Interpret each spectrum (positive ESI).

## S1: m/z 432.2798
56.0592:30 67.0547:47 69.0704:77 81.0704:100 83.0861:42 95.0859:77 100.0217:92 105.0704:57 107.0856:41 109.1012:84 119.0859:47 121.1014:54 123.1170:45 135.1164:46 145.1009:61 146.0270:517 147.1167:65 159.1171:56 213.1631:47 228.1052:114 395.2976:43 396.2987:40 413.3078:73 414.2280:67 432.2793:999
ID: Tentative composition C24H40NaO5+. What was isolated is the M+1 isotope of that ion. RT 4.4 min.

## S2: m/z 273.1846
55.0548:87[C4H7+] 55.9932:44 57.9729:54 81.0706:174[C6H9+ (loss of C12H16O2)] 91.0544:88[C7H7+ (loss of C11H18O2)] 93.0703:69[C7H9+ (loss of C11H16O2)] 95.0859:244[C7H11+ (loss of C11H14O2)] 97.0653:57[C6H9O+ (loss of C12H16O)] 97.1017:57[C7H13+ (loss of C11H12O2)] 105.0704:140[C8H9+ (loss of C10H16O2)] 107.0863:140[C8H11+ (loss of C10H14O2)] 109.1020:63[C8H13+ (loss of C10H12O2)] 117.0714:68 119.0859:84[C9H11+ (loss of C9H14O2)] 121.1014:116[C9H13+ (loss of C9H12O2)] 131.0854:140[C10H11+ (loss of C8H14O2)] 133.1012:127[C10H13+ (loss of C8H12O2)] 143.0855:103[C11H11+ (loss of C7H14O2)] 145.1010:308[C11H13+ (loss of C7H12O2)] 147.1166:89[C11H15+ (loss of C7H10O2)] 157.1011:135[C12H13+ (loss of C6H12O2)] 159.1168:248[C12H15+ (loss of C6H10O2)] 171.1168:202[C13H15+ (loss of C5H10O2)] 173.1318:122[C13H17+ (loss of C5H8O2)] 183.0457:56 185.1322:115[C14H17+ (loss of C4H8O2)] 186.1361:153 199.1495:71 227.1787:497 237.1637:73[C18H21+ (loss of 2 H2O)] 241.1286:64 255.1740:175[C18H23O+ (loss of H2O)] 255.2101:167 273.1844:999[C18H25O2+ precursor]
ID: Ion formula C18H25O2+; adduct and structure open. Confidence 1.00. RT 4.4 min.
Structure candidates for C18H24O2 [M+H]+, most likely first: C=C1CCC2C(=CCCC)C(=O)OC2C2C(=C)CCC12, p=0.08; C=C1CCCC2(C)CC3OC(=O)C4(CC45CC5)C3CC12, p=0.07; C=C1CC23CC1CCC2C12CCCC(C)(C(=O)O1)C2C3 (in silico), p=0.04; something else, p=0.81

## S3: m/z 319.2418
72.9198:44 81.0705:71[C6H9+] 83.0861:45[C6H11+] 93.0701:93[C7H9+] 95.0860:135[C7H11+] 105.0702:105[C8H9+] 107.0858:130[C8H11+] 109.1014:132[C8H13+] 116.0651:47 119.0858:68[C9H11+] 123.1159:45 126.0907:49 131.0852:94[C10H11+ (loss of C14H20)] 133.1014:63[C10H13+ (loss of C14H18)] 135.1168:77[C10H15+ (loss of C14H16)] 145.1015:62[C11H13+ (loss of C13H18)] 147.1168:60[C11H15+ (loss of C13H16)] 149.0965:58 155.0857:53[C12H11+ (loss of C12H20)] 157.1013:54[C12H13+ (loss of C12H18)] 159.1163:91[C12H15+ (loss of C12H16)] 163.1118:68 165.0912:61 194.1171:135 197.1320:55[C15H17+ (loss of C9H14)] 209.1321:349[C16H17+ (loss of C8H14)] 211.1491:68[C16H19+ (loss of C8H12)] 223.1475:153[C17H19+ (loss of C7H12)] 227.1806:65[C17H23+ (loss of C7H8)] 249.1635:68[C19H21+ (loss of C5H10)] 255.1733:97 263.1779:76 273.1837:157 301.1781:101 301.2114:62 319.2426:999[C24H31+ precursor]
ID: Tentative composition C24H31+. A better scan would help confirm this. Confidence 0.75. RT 4.4 min.

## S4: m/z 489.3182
80.9489:48 97.0650:59[C6H9O+] 107.0854:82[C8H11+] 159.1164:69[C12H15+] 178.1611:57 447.2753:80 468.9264:53 471.3088:230[C27H44NaO5+ (loss of H2O)] 489.3199:999[C27H46NaO6+ precursor]
ID: Tentative composition C27H46NaO6+. Confidence 0.78. RT 4.4 min.

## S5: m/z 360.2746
60.0451:999[C2H6NO+] 67.0548:54[C5H7+] 69.0706:49[C5H9+] 70.9243:45 71.0862:65[C5H11+] 81.0702:55[C6H9+] 84.0819:43 95.0860:93[C7H11+] 99.0814:51[C6H11O+] 107.0861:54[C8H11+] 109.1013:90[C8H13+] 123.0806:65[C8H11O+] 133.1016:57[C10H13+] 134.0546:57 135.1164:61[C10H15+] 142.1234:66[C8H16NO+] 143.0859:48[C11H11+] 159.1162:52[C12H15+] 160.1329:104[C8H18NO2+] 165.9535:41 173.1170:164[C9H17O3+ (loss of C10H21NO2)] 173.1313:49 175.1126:48[C12H15O+ (loss of C7H23NO4)] 187.1328:162[C10H19O3+ (loss of C9H19NO2)] 237.1624:50 241.1579:61 246.1712:64[C12H24NO4+ (loss of C7H14O)] 259.8634:49 269.1892:48 283.1688:125 298.1914:76 343.1884:63 360.2729:195[C19H38NO5+ precursor]
ID: Likely formula C19H37NO5 ([M+H]+, ion C19H38NO5+). Confidence 0.78. RT 4.4 min.

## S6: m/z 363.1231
99.0445:22[C5H7O2+] 102.9827:14[CH4NaO2S+] 133.1012:12[C10H13+] 215.1424:15[C15H19O+ (loss of C2H5NaO4S)] 243.1376:62[C16H19O2+ (loss of CH5NaO3S)] 261.1479:84[C16H21O3+ (loss of CH3NaO2S)] 262.1513:11 283.1300:205[C16H20NaO3+ (loss of CH4O2S)] 284.1333:22 363.1233:999[C17H24NaO5S+ precursor]
ID: Likely formula C17H24O5S ([M+Na]+, ion C17H24NaO5S+). Another ion of the same compound would help confirm this. Confidence 0.88. RT 4.4 min.

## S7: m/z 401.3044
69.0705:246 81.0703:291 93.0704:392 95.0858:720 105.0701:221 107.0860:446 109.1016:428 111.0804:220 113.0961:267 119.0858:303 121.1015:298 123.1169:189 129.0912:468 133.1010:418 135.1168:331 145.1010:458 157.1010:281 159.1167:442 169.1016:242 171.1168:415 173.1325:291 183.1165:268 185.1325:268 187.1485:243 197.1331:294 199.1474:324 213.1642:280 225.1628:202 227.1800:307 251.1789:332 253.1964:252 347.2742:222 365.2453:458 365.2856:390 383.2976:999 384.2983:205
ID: Mass differences fit 3 H2O to 347.2742. Fragments with one fitting formula: 173.1325 C13H17+, 171.1168 C13H15+, 169.1016 C13H13+, 159.1167 C12H15+, 157.1010 C12H13+, 145.1010 C11H13+, 135.1168 C10H15+, 133.1010 C10H13+, 129.0912 C7H13O2+, 123.1169 C9H15+, 121.1015 C9H13+, 119.0858 C9H11+, 113.0961 C7H13O+, 111.0804 C7H11O+, 109.1016 C8H13+, 107.0860 C8H11+, 105.0701 C8H9+, 95.0858 C7H11+, 93.0704 C7H9+, 81.0703 C6H9+, 69.0705 C5H9+. RT 4.3 min.

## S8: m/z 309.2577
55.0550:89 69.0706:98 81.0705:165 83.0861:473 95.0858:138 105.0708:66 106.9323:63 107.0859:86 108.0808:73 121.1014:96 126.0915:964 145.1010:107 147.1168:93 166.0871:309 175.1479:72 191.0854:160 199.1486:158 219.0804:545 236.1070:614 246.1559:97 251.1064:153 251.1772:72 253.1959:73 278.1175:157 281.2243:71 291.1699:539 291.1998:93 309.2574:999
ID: Tentative composition C23H33+. Possibly formed in the source. Some main peaks are unassigned, so the spectrum may be mixed. RT 4.4 min.

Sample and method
Sample origin: Rattus norvegicus
MS platform: Q Exactive
Preparation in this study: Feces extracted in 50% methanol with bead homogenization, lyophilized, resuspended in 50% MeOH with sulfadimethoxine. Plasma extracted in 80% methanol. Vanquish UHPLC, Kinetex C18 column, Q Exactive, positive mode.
Latitude and longitude as deposited: 42.06 N, 87.67 W
Time: time point 2
Extract: methanol-water methanol-water (1:1)
Method: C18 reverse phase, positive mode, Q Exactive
Treatment: control diet
Strain: Sprague Dawley
Material: feces
Title: ONR Primary - Stool and Plasma
